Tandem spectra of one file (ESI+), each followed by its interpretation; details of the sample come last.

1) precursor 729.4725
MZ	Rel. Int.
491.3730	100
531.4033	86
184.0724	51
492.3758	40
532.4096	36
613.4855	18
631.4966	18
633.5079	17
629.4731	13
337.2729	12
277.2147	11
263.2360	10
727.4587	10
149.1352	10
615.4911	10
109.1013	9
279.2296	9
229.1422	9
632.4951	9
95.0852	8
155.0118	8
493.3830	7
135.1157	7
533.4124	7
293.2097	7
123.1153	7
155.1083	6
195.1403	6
Losses from the precursor: H3PO4 to 631.4966. Low-mass fragments fit 109.1013 C8H13+, 95.0852 C7H11+. Eluted at 566 s.

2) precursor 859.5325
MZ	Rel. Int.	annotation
441.2616	100
283.1667	81	C17H24NaO2+
341.2094	65
123.0413	37	C5H8NaO2+
442.2656	30
241.1563	23	C15H22NaO+
284.1704	17
342.2119	15
161.1325	13	C12H17+
301.1768	5	C17H26NaO3+
443.2685	4
242.1611	4
141.0518	4
119.0852	3
105.0699	3
313.2723	2
162.1355	2
Best ion formula, uncertain: C50H76NaO10+. Estimated probability 0.80. Eluted at 475 s.

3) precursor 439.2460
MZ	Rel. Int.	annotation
339.1942	100	C22H27O3+
159.1161	92	C12H15+
133.1003	32	C10H13+
131.0852	31	C10H11+
119.0855	29	C9H11+
313.2707	29
143.0834	27
147.1151	27
142.0779	26	C11H10+•
157.1007	26	C12H13+
340.1944	26
239.1370	26
105.0693	21	C8H9+
160.1216	21
107.0861	17	C8H11+
145.1007	17	C11H13+
189.1598	15
199.1483	15	C15H19+
144.0923	13	C11H12+•
95.0864	13
161.1320	13	C12H17+
217.1597	12
121.0998	12
93.0689	10	C7H9+
439.2425	10	precursor
81.0708	9
161.0977	9
135.0809	8	C9H11O+
C25H36NaO5+; most likely C25H36O5 as [M+Na]+. No structure assigned. Estimated probability 0.88. Eluted at 496 s.
Possible structures for C25H36O5 [M+Na]+ (probability): 0.19 C=C(C)C1CC2(C)C(C)CC(=O)CC2C(OC(=O)C(C)=CC)C1OC(=O)C(C)=CC; 0.05 C=C(C)C1CC2(C)C(C)CC(=O)CC2C(OC(=O)C=C(C)C)C1OC(=O)C(C)=CC; 0.76 something else

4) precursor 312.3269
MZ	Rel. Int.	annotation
312.3257	100	precursor
88.0762	19	C4H10NO+
310.3139	3
Best ion formula, uncertain: C20H42NO+. Estimated probability 0.69. Eluted at 565 s.
Possible structures for C20H41NO [M+H]+ (probability): 0.14 4-hexadecylmorpholine, CCCCCCCCCCCCCCCCN1CCOCC1; 0.86 something else

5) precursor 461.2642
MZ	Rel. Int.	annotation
461.2631	100	precursor
313.2742	26	C19H37O3+
148.9972	25	C2H7NaO4P+
161.1315	24	C12H17+
223.0325	13
353.2662	13	C19H38NaO4+
314.2765	12
105.0700	8	C8H9+
119.0818	7
413.3144	6
404.3083	5
176.9919	5	C3H7NaO5P+
159.1141	4
81.0704	4	C6H9+
443.2531	4	C21H41NaO6P+
337.2777	4
135.1159	4	C10H15+
133.0993	3
149.1350	3
[M+Na]+ of C21H43O7P; a weak lead is CCCCCCCCCCCCCCCC(=O)OCC(O)COP(=O)(O)OCC or something close to it. Estimated probability 0.63. Eluted at 472 s.
Possible structures for C21H43O7P [M+Na]+ (probability): 0.63 CCCCCCCCCCCCCCCC(=O)OCC(O)COP(=O)(O)OCC; 0.37 something else

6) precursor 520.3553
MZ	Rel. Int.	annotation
363.1724	100	C20H28O4P+
307.1094	76	C16H20O4P+
251.0461	44	C12H12O4P+
419.2328	40	C24H36O4P+
364.1764	39
308.1107	16
420.2407	16	C24H37O4P+•
365.1771	12
476.3028	10
475.3006	9
184.0710	7
363.1094	7
Tentatively bis(2,4-ditert-butylphenyl) ethyl phosphate, CCOP(=O)(Oc1ccc(C(C)(C)C)cc1C(C)(C)C)Oc1ccc(C(C)(C)C)cc1C(C)(C)C (C30H47O4P, [M+NH4]+). Estimated probability 0.67. Eluted at 494 s.
Possible structures for C30H47O4P [M+NH4]+ (probability): 0.67 bis(2,4-ditert-butylphenyl) ethyl phosphate, CCOP(=O)(Oc1ccc(C(C)(C)C)cc1C(C)(C)C)Oc1ccc(C(C)(C)C)cc1C(C)(C)C; 0.33 something else

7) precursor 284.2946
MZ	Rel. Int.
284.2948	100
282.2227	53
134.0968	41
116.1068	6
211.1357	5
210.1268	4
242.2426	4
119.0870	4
Best ion formula, uncertain: C18H38NO+. Eluted at 529 s.

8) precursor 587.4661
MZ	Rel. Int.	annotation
587.4668	100	precursor
309.2429	30	C19H33O3+
109.1008	29	C8H13+
135.1166	29	C10H15+
145.1010	25	C11H13+
335.2589	24	C21H35O3+
569.4581	23
147.1151	22
261.2198	22	C18H29O+
121.1023	20
157.1015	19	C12H13+
119.0842	19
133.1019	15
159.1139	14
107.0858	13	C8H11+
95.0851	13	C7H11+
143.0838	12
175.1471	12	C13H19+
171.1160	12	C13H15+
337.2684	11
235.2070	10
513.4322	10
233.1871	10
231.1740	10	C16H23O+
149.1320	10	C11H17+
161.1318	10	C12H17+
169.1025	9
160.0868	9
Best ion formula, uncertain: C37H63O5+. Eluted at 570 s.

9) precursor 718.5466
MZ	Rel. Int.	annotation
538.4837	100	C33H64NO4+
556.4944	50	C33H66NO5+
539.4882	39
557.4998	20
520.4730	19	C33H62NO3+
266.2478	18	C17H32NO+
280.2627	18	C18H34NO+
248.2368	11	C17H30N+
298.2735	11	C18H36NO2+
262.2530	10	C18H32N+
284.2591	9	C17H34NO2+
258.2436	8
540.4913	6
521.4785	5
263.2375	4	C18H31O+
314.2702	4
502.4605	4
558.4985	4
249.2212	4	C17H29O+
272.2591	4	C16H34NO2+
267.2502	4
231.2085	3
281.2659	3
316.2851	3
575.5023	3
299.2731	3
245.2217	2
503.4655	2
Tentatively the lipid HexCer 33:1;O4 (C39H75NO10, [M+H]+). Estimated probability 0.62. Eluted at 562 s.

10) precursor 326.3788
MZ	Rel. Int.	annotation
326.3787	100	precursor
186.2222	22	C12H28N+
184.2083	4
Likely Didecyl-dimethylammonium, CCCCCCCCCC[N+](C)(C)CCCCCCCCCC or a close isomer (C22H48N, [M]+). This scan alone may not settle the call. Estimated probability 0.77. Eluted at 478 s.
Possible structures for C22H48N [M]+ (probability): 0.77 Didecyl-dimethylammonium, CCCCCCCCCC[N+](C)(C)CCCCCCCCCC; 0.23 something else

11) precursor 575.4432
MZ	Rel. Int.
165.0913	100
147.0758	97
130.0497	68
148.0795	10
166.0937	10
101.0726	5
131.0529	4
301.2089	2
Low-mass fragments fit 165.0913 C10H13O2+, 147.0758 C5H11N2O3+, 130.0497 C5H8NO3+. Eluted at 535 s.

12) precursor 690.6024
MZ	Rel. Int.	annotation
270.3155	100	C18H40N+
271.3195	21
161.1318	5	C12H17+
272.3213	3
184.0705	2
509.2538	2
Best ion formula, uncertain: C43H80NO5+. Estimated probability 0.72. Eluted at 479 s.

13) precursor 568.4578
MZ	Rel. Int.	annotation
368.3532	100	C23H46NO2+
568.4590	30	precursor
467.3727	27	C28H51O5+
369.3543	25
311.2939	20	C20H39O2+
109.1013	17	C8H13+
123.1161	16	C9H15+
468.3783	11
102.0918	9	C5H12NO+
184.0730	8
313.2742	7	C19H37O3+
173.1182	7
155.1042	6
229.1459	5
394.3652	4
155.0093	4
328.3196	4
282.2819	3
110.1057	3
566.4128	3
469.3843	3
81.0702	3
312.2993	2
395.3762	2
124.1179	2
C33H62NO6+; most likely C33H61NO6 as [M+H]+. No structure assigned. Estimated probability 0.84. Eluted at 519 s.
Possible structures for C33H61NO6 [M+H]+ (probability): 0.22 CCCCCCCCCCCCCCCCCC(=O)OCCN1C(C)(C)CC(OC(=O)CCC(=O)O)CC1(C)C (in silico); 0.78 something else

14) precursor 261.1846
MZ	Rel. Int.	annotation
119.0854	100	C9H11+
105.0695	82	C8H9+
161.1325	50	C12H17+
81.0713	27
133.0999	24	C10H13+
93.0711	22
91.0546	22	C7H7+
79.0544	14	C6H7+
107.0849	14	C8H11+
131.0841	13
117.0693	13	C9H9+
105.0440	8
120.0864	6
167.0206	6
106.0724	5
162.1373	5
131.0002	5
83.0503	5
104.0601	5
91.0381	4
95.0855	4
92.0573	4
95.0482	4
Composition C17H25O2+; not identified further. This scan alone may not settle the call. Estimated probability 0.93. Eluted at 475 s.
Possible structures for C17H24O2 [M+H]+ (probability): 0.06 Panaxydol, C=CC(O)C#CC#CCC1OC1CCCCCCC; 0.04 falcarindiol, C=CC(O)C#CC#CC(O)C=CCCCCCCC; 0.03 1-(3-methoxy-4-methylphenyl)non-4-en-3-one, CCCCC=CC(=O)CCc1ccc(C)c(OC)c1; 0.87 something else

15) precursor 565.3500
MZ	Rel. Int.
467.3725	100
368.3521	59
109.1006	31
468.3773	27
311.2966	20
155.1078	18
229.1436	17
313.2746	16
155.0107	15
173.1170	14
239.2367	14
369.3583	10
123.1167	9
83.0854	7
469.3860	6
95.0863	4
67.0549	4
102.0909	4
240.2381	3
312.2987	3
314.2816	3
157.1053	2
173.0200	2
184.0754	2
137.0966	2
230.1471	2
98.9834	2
Losses from the precursor: H3PO4 to 467.3725. Low-mass fragments fit 173.1170 C9H17O3+, 123.1167 C9H15+, 109.1006 C8H13+, 83.0854 C6H11+. Eluted at 517 s.

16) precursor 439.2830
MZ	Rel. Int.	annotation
313.2736	100	C19H37O3+
155.0104	50	C3H8O5P+
183.0413	40	C5H12O5P+
127.0153	25	C2H8O4P+
98.9842	22	H4O4P+
314.2774	22
201.0522	8	C5H14O6P+
105.0704	5	C8H9+
161.1309	5
123.0414	5
341.2073	4
119.0856	4
239.2381	4
95.0847	4
340.3207	3
257.2465	3
283.2589	3
241.1566	3
283.1656	3
145.1021	3
109.1013	2
85.1026	2
[M+H]+ of C21H43O7P; a weak lead is CCCCCCCCCCCCCCCC(=O)OCC(O)COP(=O)(O)OCC or something close to it. Estimated probability 0.68. Eluted at 472 s.
Possible structures for C21H43O7P [M+H]+ (probability): 0.68 CCCCCCCCCCCCCCCC(=O)OCC(O)COP(=O)(O)OCC; 0.07 CCCCCCCCCCCCCCCC(=O)OCC(O)COP(=O)(OC)OC; 0.25 something else

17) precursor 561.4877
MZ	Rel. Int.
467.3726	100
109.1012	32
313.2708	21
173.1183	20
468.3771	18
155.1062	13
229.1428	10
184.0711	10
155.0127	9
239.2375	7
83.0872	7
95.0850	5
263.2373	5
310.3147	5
Best ion formula, uncertain: C36H65O4+. Some main peaks are unassigned, so the spectrum may be mixed. Eluted at 517 s.

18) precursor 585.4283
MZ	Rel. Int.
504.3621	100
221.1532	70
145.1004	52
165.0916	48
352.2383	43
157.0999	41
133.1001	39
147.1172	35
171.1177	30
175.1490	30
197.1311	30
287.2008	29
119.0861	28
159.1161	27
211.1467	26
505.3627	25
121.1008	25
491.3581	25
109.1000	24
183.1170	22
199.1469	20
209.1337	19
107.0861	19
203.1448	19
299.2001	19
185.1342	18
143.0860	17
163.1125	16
Low-mass fragments fit 159.1161 C12H15+, 147.1172 C11H15+, 145.1004 C11H13+, 121.1008 C9H13+. Eluted at 564 s.

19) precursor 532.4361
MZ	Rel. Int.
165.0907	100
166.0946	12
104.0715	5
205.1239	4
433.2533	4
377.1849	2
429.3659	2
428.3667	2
Tentative formulas, best first: C33H58NO4+ 0.32. Eluted at 555 s.

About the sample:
Source given for the study: food metagenome
Acquired on: maXis
Study design: Untargeted LC-MS/MS metabolomics of non-fermented liquid foods and beverages such as sauces, juices, milks and sodas, from the Global FoodOmics project. Samples are ethanol extracts of diverse food items, with blanks and a standard mix as controls.
Extract: ethanol
Method: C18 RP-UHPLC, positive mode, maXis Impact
Material: Carrot_juice
Project: GFOP - Food - Plate8 normalLQ
Tags: Global FoodOmics, GFOP, food, beverage, liquid, metabolome
